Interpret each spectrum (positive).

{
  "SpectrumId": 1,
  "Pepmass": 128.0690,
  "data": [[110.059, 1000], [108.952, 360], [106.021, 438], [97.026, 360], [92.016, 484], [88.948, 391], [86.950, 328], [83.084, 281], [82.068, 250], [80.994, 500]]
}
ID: Precursor loses H2O to 110.059, CH5N to 97.026. Eluted at 1.7 min.

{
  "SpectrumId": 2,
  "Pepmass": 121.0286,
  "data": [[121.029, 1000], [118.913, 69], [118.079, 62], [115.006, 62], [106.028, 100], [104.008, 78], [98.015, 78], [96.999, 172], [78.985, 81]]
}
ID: Tentative composition C7H5O2+. Possibly formed in the source. Eluted at 2.0 min.

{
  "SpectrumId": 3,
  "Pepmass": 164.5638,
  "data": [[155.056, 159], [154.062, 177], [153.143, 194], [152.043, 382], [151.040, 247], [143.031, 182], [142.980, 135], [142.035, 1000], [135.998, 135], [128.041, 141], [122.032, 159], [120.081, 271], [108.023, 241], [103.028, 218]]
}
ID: Unassigned. Eluted at 2.1 min.

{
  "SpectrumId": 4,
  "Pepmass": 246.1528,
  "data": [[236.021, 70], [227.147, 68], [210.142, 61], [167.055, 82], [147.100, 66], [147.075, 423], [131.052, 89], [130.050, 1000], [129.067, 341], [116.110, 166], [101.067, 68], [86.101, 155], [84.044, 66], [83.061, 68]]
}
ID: Not annotated. Eluted at 2.2 min.

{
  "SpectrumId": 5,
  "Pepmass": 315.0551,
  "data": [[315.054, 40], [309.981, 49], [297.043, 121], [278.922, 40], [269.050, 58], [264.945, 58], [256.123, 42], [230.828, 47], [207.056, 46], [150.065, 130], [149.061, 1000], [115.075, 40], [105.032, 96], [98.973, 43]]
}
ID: C16H12ClN2O3+; most likely C16H11ClN2O3 as [M+H]+. No structure assigned. This scan alone may not settle the call. Eluted at 3.0 min.
Possible structures for C16H11ClN2O3 [M+H]+ (probability): 0.30 5-[(7-chloroquinolin-4-yl)amino]-2-hydroxybenzoic acid, O=C(O)c1cc(Nc2ccnc3cc(Cl)ccc23)ccc1O; 0.70 other
Peak assignments: 149.061 = C9H9O2+ loss of C7H3ClN2O; 207.056 = C13H7N2O+ loss of C3H5ClO2; 269.050 = C15H10ClN2O+ loss of CH2O2; 297.043 = C16H10ClN2O2+ loss of H2O; 315.054 = C16H12ClN2O3+ precursor

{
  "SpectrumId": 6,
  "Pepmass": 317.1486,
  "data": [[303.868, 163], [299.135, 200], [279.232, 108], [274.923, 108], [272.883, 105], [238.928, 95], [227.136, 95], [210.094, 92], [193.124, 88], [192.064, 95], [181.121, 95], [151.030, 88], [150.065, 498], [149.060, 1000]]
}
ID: C17H21N2O4+; most likely C17H20N2O4 as [M+H]+. No structure assigned. This scan alone may not settle the call. Eluted at 3.8 min.
Peak assignments: 149.060 = C9H9O2+ loss of C8H12N2O2

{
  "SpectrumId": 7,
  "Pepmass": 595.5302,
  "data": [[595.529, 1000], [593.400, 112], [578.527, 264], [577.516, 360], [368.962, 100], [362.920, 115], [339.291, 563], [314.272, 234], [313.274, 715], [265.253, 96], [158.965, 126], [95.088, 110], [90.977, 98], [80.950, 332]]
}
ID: Tentative composition C37H71O5+. Eluted at 9.6 min.

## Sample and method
Organism: Homo sapiens
Mass spectrometer: impact
Preparation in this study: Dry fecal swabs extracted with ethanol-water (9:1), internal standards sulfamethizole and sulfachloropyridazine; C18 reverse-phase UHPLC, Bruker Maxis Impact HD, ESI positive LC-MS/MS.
Time: day 24
Extract: ethanol-water (9:1)
Clinical group: healthy
Method: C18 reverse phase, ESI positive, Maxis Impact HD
Material: feces
Data set: Malawi Legume Study
Keywords: Stool, metabolomics
